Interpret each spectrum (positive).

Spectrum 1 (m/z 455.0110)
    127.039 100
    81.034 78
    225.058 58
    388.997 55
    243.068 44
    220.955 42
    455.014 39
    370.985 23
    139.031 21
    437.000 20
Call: Losses from the precursor: H2O to 437.000. By mass alone: 127.039 C6H7O3+, 81.034 C5H5O+. Retention 338 s.

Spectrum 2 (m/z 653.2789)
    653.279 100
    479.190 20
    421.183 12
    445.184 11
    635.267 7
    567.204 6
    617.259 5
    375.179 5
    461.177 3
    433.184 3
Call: Losses from the precursor: H2O to 635.267. Retention 290 s.

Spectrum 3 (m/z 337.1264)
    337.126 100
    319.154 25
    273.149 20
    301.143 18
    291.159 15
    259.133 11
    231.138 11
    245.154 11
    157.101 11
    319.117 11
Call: Probably not a sample metabolite as such: calcium adduct ion, CaC15H25N2O2S+. Estimated probability 0.61. Retention 361 s.

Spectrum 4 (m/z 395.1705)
    395.170 100 = C20H27O8+ precursor
    377.162 49
    359.150 39 = C20H23O6+
    313.143 37 = C19H21O4+
    331.155 32 = C19H23O5+
    346.148 31
    331.118 24 = C18H19O6+
    243.139 24 = C16H19O2+
    215.107 24 = C14H15O2+
    271.133 23 = C17H19O3+
Call: Likely formula C20H26O8 ([M+H]+, ion C20H27O8+). Likely class: Prenol lipids. Estimated probability 0.92. Retention 299 s.

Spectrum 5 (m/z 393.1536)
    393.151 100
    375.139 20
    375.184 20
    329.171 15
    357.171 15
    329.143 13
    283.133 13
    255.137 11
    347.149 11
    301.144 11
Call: Probably not a sample metabolite as such: calcium adduct ion, CaC15H31NO6S+. Estimated probability 0.73. Retention 362 s.

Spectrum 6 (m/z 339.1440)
    339.143 100 = C17H23O7+ precursor
    321.135 40
    275.129 35 = C16H19O4+
    293.139 28 = C16H21O5+
    303.124 25 = C17H19O5+
    229.123 24 = C15H17O2+
    215.107 23 = C14H15O2+
    257.117 20 = C16H17O3+
    233.117 20 = C14H17O3+
    247.132 19 = C15H19O3+
Call: Likely formula C17H22O7 ([M+H]+, ion C17H23O7+). Estimated probability 0.93. Retention 292 s.

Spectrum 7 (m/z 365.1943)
    365.194 100 = C18H30NaO6+ precursor
    307.152 15 = C15H24NaO5+
    347.185 12
    347.149 11
    301.143 10
    319.154 8
    329.138 7
    255.138 7 = C17H19O2+
    107.086 6 = C8H11+
    273.149 6 = C17H21O3+
Call: Ion formula probably C18H30NaO6+. This ion alone may not settle the call. Estimated probability 0.69. Retention 341 s.

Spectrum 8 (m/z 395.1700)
    395.170 100 = C20H27O8+ precursor
    265.082 48
    377.159 46 = C20H25O7+
    171.099 32
    359.148 27 = C20H23O6+
    331.154 25 = C19H23O5+
    271.133 24 = C17H19O3+
    313.143 21 = C19H21O4+
    349.165 21 = C19H25O6+
    299.128 18 = C18H19O4+
Call: Likely formula C20H26O8 ([M+H]+, ion C20H27O8+). Estimated probability 0.93. Retention 346 s.

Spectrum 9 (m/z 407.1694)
    407.168 100 = C21H27O8+ precursor
    89.060 24 = C4H9O2+
    389.156 19
    133.086 15 = C6H13O3+
    343.154 13 = C20H23O5+
    297.149 13 = C19H21O3+
    371.149 12 = C21H23O6+
    361.164 12 = C20H25O6+
    325.144 11 = C20H21O4+
    315.159 10 = C19H23O4+
Call: Likely formula C21H26O8 ([M+H]+, ion C21H27O8+). Estimated probability 0.89. Retention 353 s.

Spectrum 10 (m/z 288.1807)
    121.065 100 = C8H9O+
    89.060 49 = C4H9O2+
    165.091 49
    271.154 48 = C14H23O5+
    133.086 22 = C6H13O3+
    93.070 17 = C7H9+
    209.117 10 = C12H17O3+
    147.081 8 = C10H11O+
    253.143 6 = C14H21O4+
    211.096 5 = C11H15O4+
Call: Likely 2-[2-[2-(2-phenoxyethoxy)ethoxy]ethoxy]ethanol, OCCOCCOCCOCCOc1ccccc1 (C14H22O5, [M+NH4]+). Likely class: Phenol ethers. Estimated probability 0.74. Retention 374 s.
Candidates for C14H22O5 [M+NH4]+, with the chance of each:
  2-[2-[2-(2-phenoxyethoxy)ethoxy]ethoxy]ethanol, OCCOCCOCCOCCOc1ccccc1, p=74%
  other, p=26%

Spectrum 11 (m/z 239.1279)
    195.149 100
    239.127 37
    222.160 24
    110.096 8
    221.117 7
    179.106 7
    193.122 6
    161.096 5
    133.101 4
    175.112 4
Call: Ion formula C13H19O4+; adduct and structure open. Some main peaks are unassigned, so the spectrum may be mixed. Retention 334 s.

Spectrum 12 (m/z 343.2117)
    205.122 100
    251.128 94
    233.117 63
    203.143 58
    249.149 48 = C15H21O3+
    267.159 44 = C15H23O4+
    165.091 34 = C10H13O2+
    187.112 30 = C13H15O+
    307.190 26 = C18H27O4+
    221.154 25 = C14H21O2+
Call: Ion formula probably C18H31O6+. Estimated probability 0.81. Retention 344 s.

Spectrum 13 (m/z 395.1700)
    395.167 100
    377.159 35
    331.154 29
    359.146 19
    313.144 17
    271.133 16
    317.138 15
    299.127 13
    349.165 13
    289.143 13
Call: Losses from the precursor: H2O to 377.159, CH2O2 to 349.165, CH2O2 + H2O to 331.154. Retention 365 s.

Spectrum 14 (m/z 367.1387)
    367.139 100 = C18H23O8+ precursor
    349.131 51
    303.123 39 = C17H19O5+
    257.117 31 = C16H17O3+
    331.118 31 = C18H19O6+
    164.071 30
    321.134 28 = C17H21O6+
    285.113 26 = C17H17O4+
    243.102 23 = C15H15O3+
    275.128 23 = C16H19O4+
Call: Likely formula C18H22O8 ([M+H]+, ion C18H23O8+). Estimated probability 0.87. Retention 268 s.

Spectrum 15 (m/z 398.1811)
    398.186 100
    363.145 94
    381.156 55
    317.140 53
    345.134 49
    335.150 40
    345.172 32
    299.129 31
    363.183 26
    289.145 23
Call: Ranked ion formulas (unconfirmed): C20H32NO3S2+ 0.08. Retention 311 s.

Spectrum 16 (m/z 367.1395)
    367.138 100 = C18H23O8+ precursor
    349.130 48
    303.123 41 = C17H19O5+
    331.118 29 = C18H19O6+
    275.128 25 = C16H19O4+
    321.134 24 = C17H21O6+
    229.123 23 = C15H17O2+
    331.155 23
    257.117 22 = C16H17O3+
    243.102 21 = C15H15O3+
Call: Likely formula C18H22O8 ([M+H]+, ion C18H23O8+). Estimated probability 0.88. Retention 274 s.

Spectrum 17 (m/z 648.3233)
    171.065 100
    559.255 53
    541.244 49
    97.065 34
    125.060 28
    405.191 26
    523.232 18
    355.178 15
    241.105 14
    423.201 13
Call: By mass alone: 171.065 C8H11O4+, 125.060 C7H9O2+, 97.065 C6H9O+. Retention 290 s.

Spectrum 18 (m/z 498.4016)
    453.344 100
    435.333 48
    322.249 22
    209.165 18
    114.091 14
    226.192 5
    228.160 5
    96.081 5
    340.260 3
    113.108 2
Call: Losses from the precursor: C2H7N to 453.344. By mass alone: 114.091 C6H12NO+. Retention 266 s.

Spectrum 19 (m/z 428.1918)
    393.156 100
    375.144 80 = C20H23O7+
    347.149 69 = C19H23O6+
    329.138 45 = C19H21O5+
    365.162 33
    301.143 33 = C18H21O4+
    411.171 31
    333.134 31 = C18H21O6+
    357.132 25
    287.128 24 = C17H19O4+
Call: Ion formula C20H30NO9+; adduct and structure open. Estimated probability 1.00. Retention 303 s.

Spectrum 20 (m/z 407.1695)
    407.169 100 = C21H27O8+ precursor
    389.158 15
    343.155 7 = C20H23O5+
    371.146 5
    301.145 5
    361.163 5
    329.140 5
    283.134 5 = C18H19O3+
    255.138 4 = C17H19O2+
    269.155 4
Call: Likely formula C21H26O8 ([M+H]+, ion C21H27O8+). Estimated probability 0.83. Retention 346 s.

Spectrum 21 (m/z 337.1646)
    337.164 100 = C18H25O6+ precursor
    292.202 91
    319.154 47 = C18H23O5+
    273.148 37 = C17H21O3+
    236.128 35
    301.144 28 = C18H21O4+
    231.138 23 = C15H19O2+
    291.160 22 = C17H23O4+
    278.139 21
    157.101 20 = C12H13+
Call: Likely formula C18H24O6 ([M+H]+, ion C18H25O6+). Estimated probability 0.94. Retention 349 s.

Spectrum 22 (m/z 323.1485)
    323.148 100 = C17H23O6+ precursor
    305.139 34 = C17H21O5+
    305.175 21
    277.144 18 = C16H21O4+
    287.164 18
    217.122 18 = C14H17O2+
    231.138 17 = C15H19O2+
    245.117 16 = C15H17O3+
    259.134 14 = C16H19O3+
    287.128 12 = C17H19O4+
Call: Likely formula C17H22O6 ([M+H]+, ion C17H23O6+). A better scan would help confirm this. Estimated probability 0.77. Retention 372 s.
Candidates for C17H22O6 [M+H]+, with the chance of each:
  Cochliospicin A, CCC1(C)C(=O)C2=C(C(=O)C13CC(O)C(=O)O3)C(C)C(C)OC2, p=7%
  CC1CCC23C4C(=O)OC2(OC2OC(=O)C4C2(C)C3(C)C)C1O, p=6%
  other, p=87%

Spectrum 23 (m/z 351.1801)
    351.179 100 = C19H27O6+ precursor
    333.170 39 = C19H25O5+
    333.133 37
    287.128 29 = C17H19O4+
    287.164 26 = C18H23O3+
    315.159 26 = C19H23O4+
    305.138 25 = C17H21O5+
    157.102 20 = C12H13+
    273.149 20 = C17H21O3+
    293.137 18
Call: Likely formula C19H26O6 ([M+H]+, ion C19H27O6+). Estimated probability 0.89. Retention 354 s.

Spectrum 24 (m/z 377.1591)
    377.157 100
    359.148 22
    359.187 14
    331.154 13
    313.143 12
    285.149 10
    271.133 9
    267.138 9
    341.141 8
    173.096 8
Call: Losses from the precursor: H2O to 359.148, CH2O2 to 331.154, CH2O2 + H2O to 313.143. Retention 368 s.

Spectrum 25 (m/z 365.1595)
    365.156 100 = C19H25O7+ precursor
    347.184 60
    307.152 53
    194.115 42
    347.148 37
    301.143 34 = C18H21O4+
    99.044 33 = C5H7O2+
    319.154 27 = C18H23O5+
    329.138 24 = C19H21O5+
    273.148 21 = C17H21O3+
Call: Likely formula C19H24O7 ([M+H]+, ion C19H25O7+). Estimated probability 0.86. Retention 340 s.

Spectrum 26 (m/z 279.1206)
    279.121 100 = C13H20NaO5+ precursor
    261.113 17
    261.148 15
    233.116 14 = C12H18NaO3+
    215.107 14
    173.096 13 = C12H13O+
    219.101 12 = C13H15O3+
    159.117 12 = C12H15+
    145.101 11 = C11H13+
    201.091 11 = C13H13O2+
Call: Ion formula probably C13H20NaO5+. This ion alone may not settle the call. Estimated probability 0.53. Retention 333 s.

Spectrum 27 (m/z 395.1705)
    395.170 100 = C20H27O8+ precursor
    377.164 48
    331.155 37 = C19H23O5+
    359.150 33
    313.144 31 = C19H21O4+
    271.133 29 = C17H19O3+
    285.149 25 = C18H21O3+
    331.118 25 = C18H19O6+
    285.113 23 = C17H17O4+
    341.140 22 = C20H21O5+
Call: Likely formula C20H26O8 ([M+H]+, ion C20H27O8+). Likely class: Prenol lipids. Estimated probability 0.94. Retention 292 s.

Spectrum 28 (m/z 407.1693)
    407.168 100 = C21H27O8+ precursor
    389.154 16
    389.206 10
    343.154 10 = C20H23O5+
    297.148 8 = C19H21O3+
    361.164 8 = C20H25O6+
    283.133 8 = C18H19O3+
    329.139 7 = C19H21O5+
    99.044 7 = C5H7O2+
    325.144 7 = C20H21O4+
Call: Likely formula C21H26O8 ([M+H]+, ion C21H27O8+). Estimated probability 0.81. Retention 366 s.

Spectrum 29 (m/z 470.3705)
    453.344 100 = C24H45N4O4+
    435.333 48 = C24H43N4O3+
    322.249 25 = C18H32N3O2+
    209.165 20 = C12H21N2O+
    114.091 15 = C6H12NO+
    226.192 6 = C12H24N3O+
    228.160 5 = C12H22NO3+
    96.081 5 = C6H10N+
    340.260 4
    227.176 3
Call: Tentatively O=C1CCCCCNC(=O)CCCCCNC(=O)CCCCCNC(=O)CCCCCN1 (C24H44N4O4, [M+NH4]+). Likely class: Lactams. Estimated probability 0.63. Retention 266 s.
Candidates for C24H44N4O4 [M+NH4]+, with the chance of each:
  O=C1CCCCCNC(=O)CCCCCNC(=O)CCCCCNC(=O)CCCCCN1, p=63%
  other, p=37%

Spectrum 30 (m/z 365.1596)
    365.156 100 = C19H25O7+ precursor
    347.184 42
    301.143 35 = C18H21O4+
    347.148 35 = C19H23O6+
    319.155 30 = C18H23O5+
    307.151 24
    241.122 18 = C16H17O2+
    283.133 18 = C18H19O3+
    255.137 16
    259.133 15 = C16H19O3+
Call: Likely formula C19H24O7 ([M+H]+, ion C19H25O7+). Estimated probability 0.85. Retention 326 s.

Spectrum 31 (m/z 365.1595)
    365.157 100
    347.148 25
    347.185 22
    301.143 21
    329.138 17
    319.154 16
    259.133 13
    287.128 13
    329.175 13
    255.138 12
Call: Losses from the precursor: H2O to 347.148, 2 H2O to 329.138, CH2O2 to 319.154, CH2O2 + H2O to 301.143. Retention 364 s.

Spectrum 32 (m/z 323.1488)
    323.147 100 = C17H23O6+ precursor
    305.138 25 = C17H21O5+
    305.175 20
    277.144 18 = C16H21O4+
    217.123 16 = C14H17O2+
    259.133 16 = C16H19O3+
    245.117 16 = C15H17O3+
    287.128 14 = C17H19O4+
    203.106 13 = C13H15O2+
    231.138 13 = C15H19O2+
Call: Likely formula C17H22O6 ([M+H]+, ion C17H23O6+). Estimated probability 0.86. Retention 364 s.

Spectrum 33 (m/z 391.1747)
    149.023 100 = C8H5O3+
    391.174 80 = C21H27O7+ precursor
    373.163 16
    327.160 11 = C20H23O4+
    355.155 9 = C21H23O5+
    345.171 9 = C20H25O5+
    167.035 8 = C8H7O4+
    313.144 8 = C19H21O4+
    299.165 8 = C19H23O3+
    373.118 7
Call: Likely formula C21H26O7 ([M+H]+, ion C21H27O7+). Estimated probability 0.78. Retention 362 s.

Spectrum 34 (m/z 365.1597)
    365.157 100 = C19H25O7+ precursor
    307.151 58
    347.149 43 = C19H23O6+
    301.144 38 = C18H21O4+
    319.154 33 = C18H23O5+
    347.184 33
    329.139 23 = C19H21O5+
    255.138 20 = C17H19O2+
    283.133 20 = C18H19O3+
    259.133 20 = C16H19O3+
Call: Ion formula C19H25O7+; adduct and structure open. Possibly formed in the source. Estimated probability 1.00. Retention 319 s.

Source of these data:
Source given for the study: environmental samples
Acquired on: Q Exactive
Study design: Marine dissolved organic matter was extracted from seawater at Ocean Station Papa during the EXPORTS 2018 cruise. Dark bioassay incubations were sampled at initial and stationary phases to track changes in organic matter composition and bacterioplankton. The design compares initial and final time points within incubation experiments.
Run details: extract: PPL solid-phase extraction, methanol eluate; setting: dark incubation experiment; material: seawater dissolved organic matter extract
Project: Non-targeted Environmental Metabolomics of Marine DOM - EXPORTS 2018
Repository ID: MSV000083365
